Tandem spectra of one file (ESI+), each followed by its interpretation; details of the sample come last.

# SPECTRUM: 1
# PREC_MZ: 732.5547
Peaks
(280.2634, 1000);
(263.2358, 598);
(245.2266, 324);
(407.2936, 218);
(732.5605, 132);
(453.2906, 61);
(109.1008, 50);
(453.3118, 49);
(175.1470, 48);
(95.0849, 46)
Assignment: Best ion formula, uncertain: C40H79NO8P+. This scan alone may not settle the call. Estimated probability 0.81. Observed at 8.4 min.
Peaks:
95.0849 = C7H11+
109.1008 = C8H13+
175.1470 = C13H19+
245.2266 = C18H29+
263.2358 = C18H31O+
280.2634 = C18H34NO+
407.2936 = C21H44O5P+
732.5605 = C40H79NO8P+ (precursor)

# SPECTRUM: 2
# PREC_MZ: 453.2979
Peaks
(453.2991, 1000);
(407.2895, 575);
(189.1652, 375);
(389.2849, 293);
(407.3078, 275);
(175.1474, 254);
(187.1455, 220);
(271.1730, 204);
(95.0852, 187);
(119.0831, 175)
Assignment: Best ion formula, uncertain: C29H41O4+. This scan alone may not settle the call. Observed at 8.2 min.

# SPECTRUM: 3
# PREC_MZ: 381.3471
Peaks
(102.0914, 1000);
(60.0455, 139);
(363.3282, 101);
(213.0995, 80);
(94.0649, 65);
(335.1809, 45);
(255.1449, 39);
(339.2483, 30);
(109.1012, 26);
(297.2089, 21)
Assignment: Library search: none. Ranked ion formulas (unconfirmed): C23H45N2O2+ 0.56. If right, neutral C23H44N2O2, [M+H]+. Under C23H45N2O2+: fragments: 102.0914 C5H12NO+, 94.0649 C6H8N+, 60.0455 C2H6NO+. Observed at 8.4 min.

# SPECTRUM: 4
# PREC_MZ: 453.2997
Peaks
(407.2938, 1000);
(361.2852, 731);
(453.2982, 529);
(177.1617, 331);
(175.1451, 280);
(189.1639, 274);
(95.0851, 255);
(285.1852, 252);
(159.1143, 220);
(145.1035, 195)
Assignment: Best ion formula, uncertain: C29H41O4+. Observed at 8.1 min.

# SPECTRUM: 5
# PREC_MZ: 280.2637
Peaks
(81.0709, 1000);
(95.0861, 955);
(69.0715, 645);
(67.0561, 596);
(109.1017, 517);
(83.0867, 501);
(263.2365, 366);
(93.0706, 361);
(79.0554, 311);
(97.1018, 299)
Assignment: The ion is C18H34NO+. Estimated probability 1.00. Observed at 8.3 min.
Peaks:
79.0554 = C6H7+
81.0709 = C6H9+
83.0867 = C6H11+
93.0706 = C7H9+
95.0861 = C7H11+
97.1018 = C7H13+
109.1017 = C8H13+
263.2365 = C18H31O+ loss of NH3

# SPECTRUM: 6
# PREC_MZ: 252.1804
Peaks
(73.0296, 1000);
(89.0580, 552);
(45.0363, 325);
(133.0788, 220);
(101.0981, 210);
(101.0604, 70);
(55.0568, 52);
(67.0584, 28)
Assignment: Best ion formula, uncertain: C11H26NO5+. This ion alone may not settle the call. Some main peaks are unassigned, so the spectrum may be mixed. Observed at 8.2 min.

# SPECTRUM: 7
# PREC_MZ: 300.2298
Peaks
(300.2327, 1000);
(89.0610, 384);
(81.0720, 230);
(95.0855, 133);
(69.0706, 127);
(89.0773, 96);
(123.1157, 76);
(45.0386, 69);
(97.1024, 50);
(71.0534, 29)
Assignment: The ion is C18H31NNaO+. This ion alone may not settle the call. Observed at 8.1 min.

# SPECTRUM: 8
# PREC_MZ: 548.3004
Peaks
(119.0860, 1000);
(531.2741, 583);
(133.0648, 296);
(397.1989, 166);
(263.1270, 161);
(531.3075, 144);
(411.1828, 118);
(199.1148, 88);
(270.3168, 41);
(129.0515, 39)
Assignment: Likely formula C33H38O6 ([M+NH4]+, ion C33H42NO6+). Estimated probability 0.87. Observed at 8.0 min.
Peaks:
119.0860 = C9H11+
133.0648 = C9H9O+
263.1270 = C15H19O4+
397.1989 = C24H29O5+
411.1828 = C24H27O6+
531.2741 = C33H39O6+ loss of NH3

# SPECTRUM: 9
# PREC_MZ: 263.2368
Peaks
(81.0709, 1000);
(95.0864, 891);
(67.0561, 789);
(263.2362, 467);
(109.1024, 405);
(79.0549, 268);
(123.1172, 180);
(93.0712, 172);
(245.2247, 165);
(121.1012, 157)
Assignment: The ion is C18H31O+. Likely class: Fatty Acyls. Estimated probability 1.00. Observed at 8.3 min.
Peaks:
79.0549 = C6H7+
81.0709 = C6H9+
93.0712 = C7H9+
95.0864 = C7H11+
109.1024 = C8H13+
121.1012 = C9H13+
123.1172 = C9H15+
245.2247 = C18H29+ loss of H2O
263.2362 = C18H31O+ (precursor)

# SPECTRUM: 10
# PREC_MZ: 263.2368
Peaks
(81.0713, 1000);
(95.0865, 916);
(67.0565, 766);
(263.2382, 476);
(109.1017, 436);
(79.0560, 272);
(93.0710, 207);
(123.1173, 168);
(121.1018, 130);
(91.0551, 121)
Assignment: The ion is C18H31O+. Estimated probability 1.00. Observed at 8.4 min.
Peaks:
81.0713 = C6H9+
91.0551 = C7H7+
93.0710 = C7H9+
95.0865 = C7H11+
109.1017 = C8H13+
121.1018 = C9H13+
123.1173 = C9H15+
263.2382 = C18H31O+ (precursor)

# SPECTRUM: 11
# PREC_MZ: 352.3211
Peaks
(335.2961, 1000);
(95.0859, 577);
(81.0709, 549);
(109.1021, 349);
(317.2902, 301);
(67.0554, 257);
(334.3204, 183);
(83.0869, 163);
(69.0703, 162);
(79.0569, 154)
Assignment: A weak lead: FA 22:3, C22H38O2, [M+NH4]+. Estimated probability 0.52. Observed at 8.2 min.
Peaks:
67.0554 = C5H7+
69.0703 = C5H9+
81.0709 = C6H9+
83.0869 = C6H11+
95.0859 = C7H11+
109.1021 = C8H13+
335.2961 = C22H39O2+ loss of NH3

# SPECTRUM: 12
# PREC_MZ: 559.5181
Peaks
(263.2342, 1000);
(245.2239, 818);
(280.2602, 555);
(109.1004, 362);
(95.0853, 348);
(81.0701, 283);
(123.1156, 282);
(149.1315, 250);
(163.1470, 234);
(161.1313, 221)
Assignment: The ion is C36H67N2O2+. Estimated probability 0.97. Observed at 8.4 min.
Peaks:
81.0701 = C6H9+
95.0853 = C7H11+
109.1004 = C8H13+
123.1156 = C9H15+
149.1315 = C11H17+
161.1313 = C12H17+
163.1470 = C12H19+
245.2239 = C13H29N2O2+

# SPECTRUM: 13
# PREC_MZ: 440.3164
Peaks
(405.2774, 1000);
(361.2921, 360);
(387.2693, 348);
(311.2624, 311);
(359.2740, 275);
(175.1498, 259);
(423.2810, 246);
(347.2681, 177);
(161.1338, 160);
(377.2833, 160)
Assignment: Best ion formula, uncertain: C28H42NO3+. Estimated probability 0.84. Observed at 8.0 min.
Peaks:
161.1338 = C12H17+
175.1498 = C13H19+
359.2740 = C27H35+ loss of CH7NO3
361.2921 = C27H37+ loss of CH5NO3
377.2833 = C27H37O+ loss of CH5NO2
387.2693 = C28H35O+ loss of 2 H2O + NH3
405.2774 = C28H37O2+ loss of H2O + NH3

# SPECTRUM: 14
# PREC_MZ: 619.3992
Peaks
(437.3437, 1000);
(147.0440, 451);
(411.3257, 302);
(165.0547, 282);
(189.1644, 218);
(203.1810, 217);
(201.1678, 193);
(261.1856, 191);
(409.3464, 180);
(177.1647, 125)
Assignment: [M+H]+ of C39H54O6; a weak lead is 3-O-cis-Coumaroylmaslinic acid, CC1(C)CCC2(C(=O)O)CCC3(C)C(=CCC4C5(C)CC(O)C(OC(=O)C=Cc6ccc(O)cc6)C(C)(C)C5CCC43C)C2C1 or something close to it. Likely class: Prenol lipids. Estimated probability 0.52. Observed at 8.0 min.
Ranked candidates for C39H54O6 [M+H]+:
3-O-cis-Coumaroylmaslinic acid, CC1(C)CCC2(C(=O)O)CCC3(C)C(=CCC4C5(C)CC(O)C(OC(=O)C=Cc6ccc(O)cc6)C(C)(C)C5CCC43C)C2C1 17%
CC1CCC2(C(=O)O)CCC3(C)C(=CCC4C5(C)CC(O)C(OC(=O)C=Cc6ccc(O)cc6)C(C)(C)C5CCC43C)C2C1C 9%
other 74%
Peaks:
147.0440 = C9H7O2+
165.0547 = C9H9O3+
177.1647 = C13H21+
189.1644 = C14H21+
203.1810 = C15H23+
261.1856 = C17H25O2+
409.3464 = C29H45O+
411.3257 = C28H43O2+
437.3437 = C30H45O2+

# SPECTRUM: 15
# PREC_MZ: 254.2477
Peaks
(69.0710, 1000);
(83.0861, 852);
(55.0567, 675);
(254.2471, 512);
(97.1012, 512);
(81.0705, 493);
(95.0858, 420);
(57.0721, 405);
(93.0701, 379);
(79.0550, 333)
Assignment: A weak lead: FA 16:1 amide, C16H31NO, [M+H]+. Estimated probability 0.65. Observed at 8.1 min.
Peaks:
69.0710 = C5H9+
79.0550 = C6H7+
81.0705 = C6H9+
83.0861 = C6H11+
93.0701 = C7H9+
95.0858 = C7H11+
97.1012 = C7H13+
254.2471 = C16H32NO+ (precursor)

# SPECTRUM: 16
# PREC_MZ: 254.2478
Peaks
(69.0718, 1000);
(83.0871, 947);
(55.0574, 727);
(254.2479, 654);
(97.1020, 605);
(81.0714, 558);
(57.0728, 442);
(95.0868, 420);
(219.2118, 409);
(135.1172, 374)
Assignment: The ion is C16H32NO+. Estimated probability 1.00. Observed at 8.2 min.
Peaks:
81.0714 = C6H9+
83.0871 = C6H11+
95.0868 = C7H11+
97.1020 = C7H13+
135.1172 = C10H15+
219.2118 = C16H27+ loss of H2O + NH3
254.2479 = C16H32NO+ (precursor)

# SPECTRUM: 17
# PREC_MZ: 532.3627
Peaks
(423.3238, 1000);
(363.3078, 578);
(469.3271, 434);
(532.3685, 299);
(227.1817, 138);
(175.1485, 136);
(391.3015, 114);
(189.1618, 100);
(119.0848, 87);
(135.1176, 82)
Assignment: Best ion formula, uncertain: C31H50NO6+. Estimated probability 0.60. Observed at 8.3 min.
Peaks:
119.0848 = C9H11+
135.1176 = C10H15+
175.1485 = C13H19+
227.1817 = C17H23+
391.3015 = C28H39O+
423.3238 = C29H43O2+
469.3271 = C30H45O4+ loss of CH5NO2
532.3685 = C31H50NO6+ (precursor)

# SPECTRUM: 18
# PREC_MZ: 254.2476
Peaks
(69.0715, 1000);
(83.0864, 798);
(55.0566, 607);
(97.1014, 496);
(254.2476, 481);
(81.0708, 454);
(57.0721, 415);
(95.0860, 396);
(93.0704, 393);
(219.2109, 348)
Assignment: The ion is C16H32NO+. Estimated probability 1.00. Observed at 8.1 min.
Peaks:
81.0708 = C6H9+
83.0864 = C6H11+
93.0704 = C7H9+
95.0860 = C7H11+
97.1014 = C7H13+
219.2109 = C16H27+ loss of H2O + NH3
254.2476 = C16H32NO+ (precursor)

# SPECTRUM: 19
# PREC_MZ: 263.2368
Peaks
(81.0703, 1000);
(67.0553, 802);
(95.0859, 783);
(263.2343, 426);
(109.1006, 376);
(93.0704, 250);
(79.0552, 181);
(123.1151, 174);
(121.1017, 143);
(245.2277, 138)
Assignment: The ion is C18H31O+. Likely class: Fatty Acyls. Estimated probability 1.00. Observed at 8.3 min.
Peaks:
67.0553 = C5H7+
79.0552 = C6H7+
81.0703 = C6H9+
93.0704 = C7H9+
95.0859 = C7H11+
109.1006 = C8H13+
121.1017 = C9H13+
245.2277 = C18H29+ loss of H2O
263.2343 = C18H31O+ (precursor)

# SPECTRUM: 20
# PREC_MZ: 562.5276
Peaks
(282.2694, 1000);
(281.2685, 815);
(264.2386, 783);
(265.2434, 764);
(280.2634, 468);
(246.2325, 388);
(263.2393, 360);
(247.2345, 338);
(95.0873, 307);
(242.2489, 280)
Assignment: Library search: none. No formula scored well. Observed at 8.4 min.

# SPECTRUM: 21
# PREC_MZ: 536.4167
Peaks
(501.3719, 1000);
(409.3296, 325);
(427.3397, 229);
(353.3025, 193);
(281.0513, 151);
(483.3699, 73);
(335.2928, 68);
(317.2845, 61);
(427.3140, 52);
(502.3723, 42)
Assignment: Likely formula C28H54O8 ([M+NH4]+, ion C28H58NO8+). Observed at 8.0 min.

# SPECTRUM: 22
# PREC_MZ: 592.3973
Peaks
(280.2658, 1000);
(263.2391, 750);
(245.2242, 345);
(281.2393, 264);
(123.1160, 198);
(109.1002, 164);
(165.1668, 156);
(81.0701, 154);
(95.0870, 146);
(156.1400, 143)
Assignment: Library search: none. No formula scored well. Fragments with one fitting formula: 95.0870 C7H11+, 81.0701 C6H9+. Observed at 8.3 min.

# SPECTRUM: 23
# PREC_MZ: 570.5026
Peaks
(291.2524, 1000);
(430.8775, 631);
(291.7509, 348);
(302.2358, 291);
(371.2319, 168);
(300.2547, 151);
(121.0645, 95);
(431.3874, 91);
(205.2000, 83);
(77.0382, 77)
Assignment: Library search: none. No formula scored well. Observed at 8.3 min.

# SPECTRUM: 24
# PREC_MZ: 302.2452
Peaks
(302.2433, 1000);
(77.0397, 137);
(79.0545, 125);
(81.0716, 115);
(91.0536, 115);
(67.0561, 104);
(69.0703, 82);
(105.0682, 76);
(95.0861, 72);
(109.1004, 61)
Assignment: A weak lead: FA 18:2 amide, C18H33NO, [M+Na]+. This ion alone may not settle the call. Estimated probability 0.62. Observed at 8.3 min.
Peaks:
69.0703 = C5H9+
77.0397 = C6H5+
79.0545 = C6H7+
91.0536 = C7H7+
95.0861 = C7H11+
109.1004 = C8H13+
302.2433 = C18H33NNaO+ (precursor)

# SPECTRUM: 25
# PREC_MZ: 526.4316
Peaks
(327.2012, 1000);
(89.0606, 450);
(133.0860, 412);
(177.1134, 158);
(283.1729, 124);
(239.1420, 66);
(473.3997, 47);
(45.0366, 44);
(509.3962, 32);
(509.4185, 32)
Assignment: Likely formula C27H56O8 ([M+NH4]+, ion C27H60NO8+). Estimated probability 0.89. Observed at 8.3 min.
Peaks:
283.1729 = C12H27O7+
327.2012 = C14H31O8+

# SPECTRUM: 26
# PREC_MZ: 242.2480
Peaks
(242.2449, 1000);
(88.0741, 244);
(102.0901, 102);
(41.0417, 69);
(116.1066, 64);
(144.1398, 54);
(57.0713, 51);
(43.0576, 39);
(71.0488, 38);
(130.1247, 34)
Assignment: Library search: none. No formula scored well. Fragments with one fitting formula: 144.1398 C8H18NO+, 57.0713 C4H9+. Observed at 8.2 min.

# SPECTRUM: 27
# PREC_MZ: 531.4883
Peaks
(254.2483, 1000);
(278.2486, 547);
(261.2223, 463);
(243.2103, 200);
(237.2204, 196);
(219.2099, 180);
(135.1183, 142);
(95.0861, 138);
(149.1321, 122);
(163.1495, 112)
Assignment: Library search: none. Ranked ion formulas (unconfirmed): C34H63N2O2+ 0.49. Fragments with one fitting formula: 163.1495 C12H19+, 135.1183 C10H15+, 95.0861 C7H11+. Observed at 8.1 min.

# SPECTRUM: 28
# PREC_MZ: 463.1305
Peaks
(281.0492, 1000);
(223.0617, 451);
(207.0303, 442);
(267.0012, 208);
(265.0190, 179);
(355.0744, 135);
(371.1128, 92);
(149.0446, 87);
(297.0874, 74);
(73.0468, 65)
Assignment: Likely siloxane background ion. Estimated probability 0.95. Observed at 8.1 min.

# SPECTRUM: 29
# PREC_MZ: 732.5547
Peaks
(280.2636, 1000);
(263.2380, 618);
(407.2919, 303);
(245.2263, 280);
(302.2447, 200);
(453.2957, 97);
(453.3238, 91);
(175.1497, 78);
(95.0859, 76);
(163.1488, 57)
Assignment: Best ion formula, uncertain: C40H79NO8P+. This scan alone may not settle the call. Estimated probability 0.81. Observed at 8.4 min.
Peaks:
95.0859 = C7H11+
163.1488 = C12H19+
175.1497 = C13H19+
245.2263 = C18H29+
263.2380 = C18H31O+
280.2636 = C18H34NO+
407.2919 = C21H44O5P+
453.2957 = C22H46O7P+

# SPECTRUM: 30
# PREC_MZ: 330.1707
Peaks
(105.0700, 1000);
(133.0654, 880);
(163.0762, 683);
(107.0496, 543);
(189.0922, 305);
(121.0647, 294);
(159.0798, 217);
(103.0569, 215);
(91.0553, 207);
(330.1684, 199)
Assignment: [M+NH4]+ of C19H20O4; a weak lead is c1cc(OCC2CO2)ccc1Cc1ccc(OCC2CO2)cc1 or something close to it. Estimated probability 0.56. Observed at 8.0 min.
Ranked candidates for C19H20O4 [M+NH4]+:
c1cc(OCC2CO2)ccc1Cc1ccc(OCC2CO2)cc1 30%
c1ccc(OCC2CO2)c(Cc2ccccc2OCC2CO2)c1 12%
c1ccc(OCC2CO2)c(Cc2ccc(OCC3CO3)cc2)c1 7%
other 51%
Peaks:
91.0553 = C7H7+
105.0700 = C8H9+
107.0496 = C7H7O+
121.0647 = C8H9O+
133.0654 = C9H9O+
159.0798 = C11H11O+
163.0762 = C10H11O2+
189.0922 = C12H13O2+
330.1684 = C19H24NO4+ (precursor)

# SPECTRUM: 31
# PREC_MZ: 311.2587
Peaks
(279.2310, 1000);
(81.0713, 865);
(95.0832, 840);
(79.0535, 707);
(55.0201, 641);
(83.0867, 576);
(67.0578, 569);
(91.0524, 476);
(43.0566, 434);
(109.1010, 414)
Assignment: Probably FA 18:2;O methyl ester, C19H34O3, as [M+H]+. Estimated probability 0.76. Observed at 8.1 min.
Peaks:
79.0535 = C6H7+
81.0713 = C6H9+
83.0867 = C6H11+
109.1010 = C8H13+
279.2310 = C18H31O2+ loss of CH4O

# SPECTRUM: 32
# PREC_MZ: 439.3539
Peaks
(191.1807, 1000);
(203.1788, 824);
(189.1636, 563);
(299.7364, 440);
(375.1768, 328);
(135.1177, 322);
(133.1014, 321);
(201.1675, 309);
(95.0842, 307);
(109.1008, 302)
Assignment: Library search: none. Ranked ion formulas (unconfirmed): C25H47N2O4+ 0.19. Fragments with one fitting formula: 135.1177 C10H15+, 133.1014 C10H13+. Observed at 8.4 min.

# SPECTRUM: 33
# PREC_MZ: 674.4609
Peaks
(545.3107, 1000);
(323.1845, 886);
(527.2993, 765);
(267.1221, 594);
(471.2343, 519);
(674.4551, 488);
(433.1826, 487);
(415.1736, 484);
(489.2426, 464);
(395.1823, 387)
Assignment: [M+NH4]+ of C39H60O8, probably CC(C)(C)c1cc(CCC(=O)OCC(CO)(CO)COC(=O)CCc2cc(C(C)(C)C)c(O)c(C(C)(C)C)c2)cc(C(C)(C)C)c1O. Likely class: Benzene and substituted derivatives. This scan alone may not settle the call. Estimated probability 0.72. Observed at 8.3 min.
Ranked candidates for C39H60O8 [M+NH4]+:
CC(C)(C)c1cc(CCC(=O)OCC(CO)(CO)COC(=O)CCc2cc(C(C)(C)C)c(O)c(C(C)(C)C)c2)cc(C(C)(C)C)c1O 72%
other 28%
Peaks:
267.1221 = C14H19O5+
323.1845 = C18H27O5+
433.1826 = C23H29O8+
545.3107 = C31H45O8+
674.4551 = C39H64NO8+ (precursor)

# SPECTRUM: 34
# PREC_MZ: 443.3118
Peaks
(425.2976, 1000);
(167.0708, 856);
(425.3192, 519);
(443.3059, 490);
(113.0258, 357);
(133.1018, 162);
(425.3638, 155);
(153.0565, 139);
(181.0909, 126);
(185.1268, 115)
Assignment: Best ion formula, uncertain: C28H43O4+. This scan alone may not settle the call. Observed at 8.2 min.

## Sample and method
Source given for the study: unidentified soil organisms
MS platform: TripleTOF 5600
Material: soil
Method: positive mode, TripleTOF 5600
Project: Nitrogen deposition soil samples
Repository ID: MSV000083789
